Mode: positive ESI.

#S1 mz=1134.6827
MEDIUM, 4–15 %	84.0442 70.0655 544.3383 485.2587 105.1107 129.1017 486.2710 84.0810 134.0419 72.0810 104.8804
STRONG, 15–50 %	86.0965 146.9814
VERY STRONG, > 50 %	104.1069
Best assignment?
Small ions: 104.1069 C5H14NO+, 86.0965 C5H12N+, 84.0810 C5H10N+, 84.0442 C4H6NO+, 70.0655 C4H8N+. Possible markers: 104.1069 (choline), 86.0965 (leucine or isoleucine immonium). Formula: undetermined. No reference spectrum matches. RT 6.5 min.

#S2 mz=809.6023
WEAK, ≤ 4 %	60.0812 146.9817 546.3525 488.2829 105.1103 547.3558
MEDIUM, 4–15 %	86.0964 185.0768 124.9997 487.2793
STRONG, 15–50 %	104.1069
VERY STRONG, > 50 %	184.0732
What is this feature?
A weak lead: PC 34:1;O2, C42H82NO10P, [M+NH4]+. (p = 0.58). RT 6.9 min.
Peak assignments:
86.0964 C5H12N+
104.1069 C5H14NO+
124.9997 C2H6O4P+
184.0732 C5H15NO4P+
487.2793 C20H44N2O9P+

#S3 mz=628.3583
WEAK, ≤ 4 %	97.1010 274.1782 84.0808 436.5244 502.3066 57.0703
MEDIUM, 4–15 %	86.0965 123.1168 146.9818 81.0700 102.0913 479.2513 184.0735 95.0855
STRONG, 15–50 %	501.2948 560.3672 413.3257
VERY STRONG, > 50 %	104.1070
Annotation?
Ranked ion formulas (unconfirmed): C30H56NNaO9P+ (score 0.52, explains 92%). If right, neutral C30H56NO9P, [M+Na]+. If C30H56NNaO9P+: fragment formulas: 501.2948 C24H47NaO7P+, 479.2513 C24H41NaO6P+, 146.9818 C2H5NaO4P+, 123.1168 C9H15+, 104.1070 C5H14NO+, 102.0913 C5H12NO+, 95.0855 C7H11+, 86.0965 C5H12N+, 81.0700 C6H9+. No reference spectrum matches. RT 7.3 min.

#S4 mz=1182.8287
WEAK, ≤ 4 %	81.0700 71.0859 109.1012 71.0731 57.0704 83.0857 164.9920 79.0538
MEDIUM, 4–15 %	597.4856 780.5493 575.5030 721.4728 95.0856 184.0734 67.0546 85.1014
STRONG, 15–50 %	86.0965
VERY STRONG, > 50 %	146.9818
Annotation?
Small ions: 95.0856 C7H11+, 86.0965 C5H12N+. Formula: undetermined. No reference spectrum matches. RT 7.4 min.

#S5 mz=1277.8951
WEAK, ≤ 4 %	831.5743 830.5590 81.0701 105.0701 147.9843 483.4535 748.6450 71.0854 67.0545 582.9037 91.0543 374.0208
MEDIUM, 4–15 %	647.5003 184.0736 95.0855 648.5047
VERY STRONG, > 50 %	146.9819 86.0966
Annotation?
Small ions: 95.0855 C7H11+, 86.0966 C5H12N+. Formula: undetermined. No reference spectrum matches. RT 7.6 min.

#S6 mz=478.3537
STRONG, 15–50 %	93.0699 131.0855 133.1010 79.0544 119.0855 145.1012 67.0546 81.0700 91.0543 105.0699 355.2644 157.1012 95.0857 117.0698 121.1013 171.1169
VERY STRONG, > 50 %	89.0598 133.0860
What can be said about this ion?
C28H48NO5+; most likely C28H44O5 as [M+NH4]+. No structure assigned. (p = 0.89). RT 7.8 min.
Chance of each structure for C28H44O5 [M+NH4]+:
0.21 CCC=CCC=CCC=CCC=CCC=CCC=CCCC(=O)OCCOCCOCCO (in silico)
0.79 not listed
Peak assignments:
67.0546 C5H7+
79.0544 C6H7+
81.0700 C6H9+
91.0543 C7H7+
93.0699 C7H9+
95.0857 C7H11+
105.0699 C8H9+
117.0698 C9H9+
119.0855 C9H11+
121.1013 C9H13+
131.0855 C10H11+
133.1010 C10H13+
145.1012 C11H13+
157.1012 C12H13+
171.1169 C13H15+

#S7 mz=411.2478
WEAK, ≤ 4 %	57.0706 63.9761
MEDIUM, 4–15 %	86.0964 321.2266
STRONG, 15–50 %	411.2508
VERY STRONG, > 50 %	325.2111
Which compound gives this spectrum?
Small ions: 86.0964 C5H12N+. Ranked ion formulas (unconfirmed): C21H35N2O6+ (score 0.18, explains 92%). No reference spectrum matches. RT 8.2 min.

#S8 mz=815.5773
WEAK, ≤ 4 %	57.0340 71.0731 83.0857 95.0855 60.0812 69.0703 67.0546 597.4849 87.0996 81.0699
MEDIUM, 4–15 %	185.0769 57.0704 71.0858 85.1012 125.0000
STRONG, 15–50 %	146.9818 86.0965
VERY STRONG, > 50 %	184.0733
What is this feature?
Small ions: 86.0965 C5H12N+, 85.1012 C6H13+, 71.0858 C5H11+, 57.0704 C4H9+. Formula: undetermined. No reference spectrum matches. RT 8.2 min.

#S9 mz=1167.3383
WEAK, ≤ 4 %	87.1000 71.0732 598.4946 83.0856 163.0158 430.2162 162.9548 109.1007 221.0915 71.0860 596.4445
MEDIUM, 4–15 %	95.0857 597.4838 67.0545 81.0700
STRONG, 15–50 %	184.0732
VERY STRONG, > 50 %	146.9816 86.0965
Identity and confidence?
Small ions: 95.0857 C7H11+, 86.0965 C5H12N+, 67.0545 C5H7+. Formula: undetermined. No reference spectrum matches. RT 8.4 min.

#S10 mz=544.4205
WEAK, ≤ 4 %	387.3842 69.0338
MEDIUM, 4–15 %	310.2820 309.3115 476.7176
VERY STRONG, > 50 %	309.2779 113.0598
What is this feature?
Ranked ion formulas (unconfirmed): C30H58NO7+ (score 0.72, explains 74%). If C30H58NO7+: fragment formulas: 309.2779 C20H37O2+, 113.0598 C6H9O2+. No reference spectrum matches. RT 9.2 min.
